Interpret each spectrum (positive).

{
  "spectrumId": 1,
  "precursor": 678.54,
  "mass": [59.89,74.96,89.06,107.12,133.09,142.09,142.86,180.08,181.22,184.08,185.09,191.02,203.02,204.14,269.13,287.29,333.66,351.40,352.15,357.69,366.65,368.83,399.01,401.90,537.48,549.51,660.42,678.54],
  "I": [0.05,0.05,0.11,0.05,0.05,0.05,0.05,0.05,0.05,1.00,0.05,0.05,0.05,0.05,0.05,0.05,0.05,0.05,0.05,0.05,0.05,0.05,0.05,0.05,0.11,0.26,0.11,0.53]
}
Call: Likely formula C37H76NO7P ([M+H]+, ion C37H77NO7P+). A better scan would help confirm this. (p = 0.88). RT 1.3 min.

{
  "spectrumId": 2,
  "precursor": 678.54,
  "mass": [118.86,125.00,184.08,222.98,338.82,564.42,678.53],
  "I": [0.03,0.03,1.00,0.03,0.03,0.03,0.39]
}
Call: Likely formula C37H76NO7P ([M+H]+, ion C37H77NO7P+). Likely class: Glycerophospholipids. A better scan would help confirm this. (p = 0.88). RT 1.4 min.

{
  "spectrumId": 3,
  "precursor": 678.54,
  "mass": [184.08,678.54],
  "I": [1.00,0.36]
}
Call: Likely formula C37H76NO7P ([M+H]+, ion C37H77NO7P+). A better scan would help confirm this. (p = 0.88). RT 1.5 min.

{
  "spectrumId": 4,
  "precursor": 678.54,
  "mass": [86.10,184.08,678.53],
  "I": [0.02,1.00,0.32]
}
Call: Composition C37H77NO7P+; not identified further. A better scan would help confirm this. RT 1.5 min.

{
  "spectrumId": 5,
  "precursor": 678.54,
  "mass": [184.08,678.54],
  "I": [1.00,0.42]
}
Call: Composition C37H77NO7P+; not identified further. A better scan would help confirm this. RT 1.5 min.

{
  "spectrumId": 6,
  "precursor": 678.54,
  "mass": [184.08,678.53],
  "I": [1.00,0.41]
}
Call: Composition C37H77NO7P+; not identified further. A better scan would help confirm this. RT 1.6 min.

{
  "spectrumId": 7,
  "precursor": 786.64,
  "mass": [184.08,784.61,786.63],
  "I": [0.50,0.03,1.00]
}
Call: Ion formula probably C45H89NO7P+. RT 1.6 min.

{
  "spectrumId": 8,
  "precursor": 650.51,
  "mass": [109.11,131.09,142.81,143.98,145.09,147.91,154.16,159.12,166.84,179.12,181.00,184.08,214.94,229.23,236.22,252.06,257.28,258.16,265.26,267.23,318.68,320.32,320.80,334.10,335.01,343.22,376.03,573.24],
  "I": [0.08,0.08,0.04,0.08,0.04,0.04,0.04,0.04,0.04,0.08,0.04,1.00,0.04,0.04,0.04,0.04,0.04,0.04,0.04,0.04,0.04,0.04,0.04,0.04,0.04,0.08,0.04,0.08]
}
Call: Tentatively the lipid PC O-27:0 (C35H72NO7P, [M+H]+). (p = 0.57). RT 1.7 min.

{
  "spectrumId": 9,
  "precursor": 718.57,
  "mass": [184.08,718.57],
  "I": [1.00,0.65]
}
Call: Ion formula probably C40H81NO7P+. A better scan would help confirm this. RT 1.8 min.

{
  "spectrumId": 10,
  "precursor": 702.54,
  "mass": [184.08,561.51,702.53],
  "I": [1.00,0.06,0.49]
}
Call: Ion formula probably C39H77NO7P+. The call may need more than this one scan. RT 1.9 min.

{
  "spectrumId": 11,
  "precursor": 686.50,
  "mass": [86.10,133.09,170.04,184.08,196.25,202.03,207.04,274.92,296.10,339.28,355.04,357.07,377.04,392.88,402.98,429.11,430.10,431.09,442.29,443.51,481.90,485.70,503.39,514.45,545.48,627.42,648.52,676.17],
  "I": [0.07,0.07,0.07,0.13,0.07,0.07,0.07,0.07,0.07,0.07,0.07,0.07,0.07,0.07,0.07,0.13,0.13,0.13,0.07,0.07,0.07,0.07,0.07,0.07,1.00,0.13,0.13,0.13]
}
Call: Composition C36H74NNaO7P+; not identified further. This ion alone may not settle the call. RT 1.9 min.

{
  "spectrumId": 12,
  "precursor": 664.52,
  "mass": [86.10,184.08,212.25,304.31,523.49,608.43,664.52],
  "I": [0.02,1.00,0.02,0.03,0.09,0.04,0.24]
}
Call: Composition C36H75NO7P+; not identified further. A better scan would help confirm this. RT 1.9 min.

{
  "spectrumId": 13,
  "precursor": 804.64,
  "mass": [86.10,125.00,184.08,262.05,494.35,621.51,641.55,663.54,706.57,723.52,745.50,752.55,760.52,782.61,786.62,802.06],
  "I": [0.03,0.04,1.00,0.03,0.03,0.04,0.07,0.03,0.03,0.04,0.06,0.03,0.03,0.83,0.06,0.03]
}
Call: Ion formula probably C45H91NO8P+. A better scan would help confirm this. RT 1.9 min.

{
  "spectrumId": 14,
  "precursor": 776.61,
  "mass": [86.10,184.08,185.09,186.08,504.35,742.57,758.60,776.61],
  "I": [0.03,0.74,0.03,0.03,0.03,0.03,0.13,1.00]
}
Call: Ion formula probably C43H87NO8P+. A better scan would help confirm this. RT 1.9 min.

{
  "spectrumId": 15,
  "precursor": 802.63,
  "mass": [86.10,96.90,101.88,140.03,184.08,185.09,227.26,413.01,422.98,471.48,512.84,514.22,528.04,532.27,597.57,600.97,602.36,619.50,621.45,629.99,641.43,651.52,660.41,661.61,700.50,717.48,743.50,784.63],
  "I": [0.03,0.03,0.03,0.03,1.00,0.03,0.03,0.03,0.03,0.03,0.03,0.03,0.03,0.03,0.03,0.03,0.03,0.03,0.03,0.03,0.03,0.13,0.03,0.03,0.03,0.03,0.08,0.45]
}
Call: Tentatively the lipid PC 37:1 (C45H88NO8P, [M+H]+). (p = 0.57). RT 2.0 min.

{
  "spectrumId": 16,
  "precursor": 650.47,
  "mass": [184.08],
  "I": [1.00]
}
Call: Ion formula probably C34H69NO8P+. A better scan would help confirm this. RT 2.1 min.

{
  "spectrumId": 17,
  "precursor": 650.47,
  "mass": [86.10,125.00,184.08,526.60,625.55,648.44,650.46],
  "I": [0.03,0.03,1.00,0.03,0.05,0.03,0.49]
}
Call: Probably PC 26:0, C34H68NO8P, as [M+H]+. A better scan would help confirm this. (p = 0.70). RT 2.1 min.

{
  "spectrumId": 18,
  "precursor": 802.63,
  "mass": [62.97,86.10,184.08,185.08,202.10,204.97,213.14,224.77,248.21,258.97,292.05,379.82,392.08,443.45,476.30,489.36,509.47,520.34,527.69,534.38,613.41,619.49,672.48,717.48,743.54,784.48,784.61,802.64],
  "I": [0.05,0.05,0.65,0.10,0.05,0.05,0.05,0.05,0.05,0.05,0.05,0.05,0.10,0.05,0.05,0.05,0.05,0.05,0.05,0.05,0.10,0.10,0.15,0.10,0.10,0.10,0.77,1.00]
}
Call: Ion formula probably C45H89NO8P+. The call may need more than this one scan. RT 2.3 min.

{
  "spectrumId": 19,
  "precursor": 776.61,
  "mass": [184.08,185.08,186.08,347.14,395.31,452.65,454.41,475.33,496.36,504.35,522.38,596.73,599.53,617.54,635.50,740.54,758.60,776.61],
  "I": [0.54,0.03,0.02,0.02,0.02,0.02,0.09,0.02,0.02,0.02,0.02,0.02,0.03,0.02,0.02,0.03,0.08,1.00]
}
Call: Tentatively the lipid PC 35:0 (C43H87NO8P, [M]+). (p = 0.57). RT 2.3 min.

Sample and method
Organism: Homo sapiens
Mass spectrometer: ABI Sciex 6600 TripleTOF
Preparation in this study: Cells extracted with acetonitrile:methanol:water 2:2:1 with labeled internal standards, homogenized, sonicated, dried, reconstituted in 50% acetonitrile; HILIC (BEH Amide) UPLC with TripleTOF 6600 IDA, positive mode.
Strain: MCF-7
Genotype: wild type
Material: breast cancer cells
Sample: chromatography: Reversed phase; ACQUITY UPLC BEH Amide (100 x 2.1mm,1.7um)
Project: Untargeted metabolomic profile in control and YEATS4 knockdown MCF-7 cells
